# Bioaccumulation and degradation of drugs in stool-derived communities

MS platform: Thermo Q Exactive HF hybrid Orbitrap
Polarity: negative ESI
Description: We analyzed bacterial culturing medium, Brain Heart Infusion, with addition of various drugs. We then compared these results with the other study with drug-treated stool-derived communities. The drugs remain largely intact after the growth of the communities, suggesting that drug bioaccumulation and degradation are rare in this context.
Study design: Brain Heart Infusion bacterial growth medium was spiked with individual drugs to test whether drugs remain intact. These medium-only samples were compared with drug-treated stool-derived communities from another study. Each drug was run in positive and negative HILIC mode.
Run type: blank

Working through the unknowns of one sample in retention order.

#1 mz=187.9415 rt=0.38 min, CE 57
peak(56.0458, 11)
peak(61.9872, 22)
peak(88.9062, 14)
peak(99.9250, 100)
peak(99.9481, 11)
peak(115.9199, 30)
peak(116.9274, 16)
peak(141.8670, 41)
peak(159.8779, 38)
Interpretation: Likely inorganic or metal-containing ion. Confidence 0.80.

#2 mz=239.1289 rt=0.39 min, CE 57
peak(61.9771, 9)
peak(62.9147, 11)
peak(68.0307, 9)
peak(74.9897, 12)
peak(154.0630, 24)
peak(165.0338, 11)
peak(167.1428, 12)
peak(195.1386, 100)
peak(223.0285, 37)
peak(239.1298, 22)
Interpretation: Likely formula C13H20O4 ([M-H]-, ion C13H19O4-). A better scan would help confirm this. Confidence 0.92.
Assigned peaks: 239.1298 C13H19O4- (precursor); 195.1386 C12H19O2- (CO2 lost); 154.0630 C8H10O3-•
Candidates for C13H20O4 [M-H]-, with the chance of each: CC(C)CC(=O)C1=C(O)C(CC(C)C)OC1=O, p=0.18; none of these, p=0.82

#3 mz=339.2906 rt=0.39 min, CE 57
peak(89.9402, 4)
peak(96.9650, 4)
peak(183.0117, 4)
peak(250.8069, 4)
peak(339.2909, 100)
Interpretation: Best ion formula, uncertain: C21H39O3-.

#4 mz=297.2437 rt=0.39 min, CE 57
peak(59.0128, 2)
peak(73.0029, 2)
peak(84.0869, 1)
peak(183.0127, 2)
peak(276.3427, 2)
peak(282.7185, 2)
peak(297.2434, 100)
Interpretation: Best ion formula, uncertain: C18H33O3-.

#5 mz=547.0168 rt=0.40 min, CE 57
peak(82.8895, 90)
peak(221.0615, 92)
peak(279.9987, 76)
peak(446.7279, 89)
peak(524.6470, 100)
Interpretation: Likely inorganic or metal-containing ion. Confidence 0.65.

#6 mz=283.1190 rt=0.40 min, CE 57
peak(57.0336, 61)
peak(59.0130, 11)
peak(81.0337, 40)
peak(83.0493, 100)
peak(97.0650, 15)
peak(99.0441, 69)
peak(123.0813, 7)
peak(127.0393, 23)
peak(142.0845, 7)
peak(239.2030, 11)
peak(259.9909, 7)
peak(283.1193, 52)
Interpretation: Best ion formula, uncertain: C14H19O6-. The call may need more than this one scan.

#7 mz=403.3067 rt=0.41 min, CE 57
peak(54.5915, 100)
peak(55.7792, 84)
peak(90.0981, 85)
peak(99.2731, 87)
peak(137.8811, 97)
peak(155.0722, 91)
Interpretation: Best ion formula, uncertain: C22H43O6-. Some main peaks are unassigned, so the spectrum may be mixed.

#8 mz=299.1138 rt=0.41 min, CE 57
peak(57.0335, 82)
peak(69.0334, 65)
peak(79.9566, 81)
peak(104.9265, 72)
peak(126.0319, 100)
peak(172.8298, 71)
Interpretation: Best ion formula, uncertain: C14H19O7-. The spectrum may be mixed.

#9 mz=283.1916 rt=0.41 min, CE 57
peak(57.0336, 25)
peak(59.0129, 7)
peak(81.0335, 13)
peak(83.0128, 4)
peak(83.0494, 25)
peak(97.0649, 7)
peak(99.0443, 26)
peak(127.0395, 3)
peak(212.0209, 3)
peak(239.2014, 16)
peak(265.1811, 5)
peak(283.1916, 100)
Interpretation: Best ion formula, uncertain: C16H27O4-. The call may need more than this one scan. The spectrum may be mixed.

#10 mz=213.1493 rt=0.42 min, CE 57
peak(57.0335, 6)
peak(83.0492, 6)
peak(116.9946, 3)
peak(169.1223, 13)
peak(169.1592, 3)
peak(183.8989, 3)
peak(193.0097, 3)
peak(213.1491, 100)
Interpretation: Best ion formula, uncertain: C12H21O3-. A better scan would help confirm this.

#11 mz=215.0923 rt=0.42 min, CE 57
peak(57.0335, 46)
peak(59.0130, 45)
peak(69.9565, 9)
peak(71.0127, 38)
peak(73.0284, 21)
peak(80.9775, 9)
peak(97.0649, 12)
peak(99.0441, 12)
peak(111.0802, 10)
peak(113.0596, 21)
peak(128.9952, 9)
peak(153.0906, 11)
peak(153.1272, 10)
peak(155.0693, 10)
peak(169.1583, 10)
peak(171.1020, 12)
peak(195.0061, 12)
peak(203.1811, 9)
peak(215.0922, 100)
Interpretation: Best ion formula, uncertain: C10H15O5-. The call may need more than this one scan.

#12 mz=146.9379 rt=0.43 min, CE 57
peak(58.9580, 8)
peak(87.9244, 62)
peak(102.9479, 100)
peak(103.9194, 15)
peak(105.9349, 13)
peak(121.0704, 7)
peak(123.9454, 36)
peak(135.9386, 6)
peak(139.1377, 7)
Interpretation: Likely inorganic or metal-containing ion. Confidence 0.80.

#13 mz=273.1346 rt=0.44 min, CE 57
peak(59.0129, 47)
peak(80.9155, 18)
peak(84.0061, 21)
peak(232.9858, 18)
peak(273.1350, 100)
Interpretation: Best ion formula, uncertain: C13H21O6-. A better scan would help confirm this.

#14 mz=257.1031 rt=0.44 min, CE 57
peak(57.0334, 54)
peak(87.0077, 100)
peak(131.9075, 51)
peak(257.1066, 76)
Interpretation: Best ion formula, uncertain: C12H17O6-. The spectrum may be mixed.

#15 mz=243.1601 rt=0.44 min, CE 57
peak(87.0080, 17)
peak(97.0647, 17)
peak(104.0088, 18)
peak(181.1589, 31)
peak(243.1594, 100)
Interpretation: Likely formula C13H24O4 ([M-H]-, ion C13H23O4-). The spectrum may be mixed.

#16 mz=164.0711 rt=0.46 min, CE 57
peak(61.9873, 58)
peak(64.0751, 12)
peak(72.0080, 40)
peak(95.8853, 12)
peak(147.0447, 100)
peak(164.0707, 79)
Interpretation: Ion formula C9H10NO2-; adduct and structure open. A better scan would help confirm this.

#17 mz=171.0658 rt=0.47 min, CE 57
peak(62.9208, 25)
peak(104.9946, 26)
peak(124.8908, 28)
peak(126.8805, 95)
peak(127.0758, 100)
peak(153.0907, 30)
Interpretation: Ion formula C8H11O4-; adduct and structure open. A better scan would help confirm this. Some main peaks are unassigned, so the spectrum may be mixed.

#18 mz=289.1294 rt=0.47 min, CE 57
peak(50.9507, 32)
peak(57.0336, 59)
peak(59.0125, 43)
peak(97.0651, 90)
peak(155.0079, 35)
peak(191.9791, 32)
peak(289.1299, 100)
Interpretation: Best ion formula, uncertain: C13H21O7-.

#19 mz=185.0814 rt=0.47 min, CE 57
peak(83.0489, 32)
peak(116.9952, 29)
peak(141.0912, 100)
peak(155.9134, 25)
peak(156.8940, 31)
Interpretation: Ion formula C9H13O4-; adduct and structure open. A better scan would help confirm this.
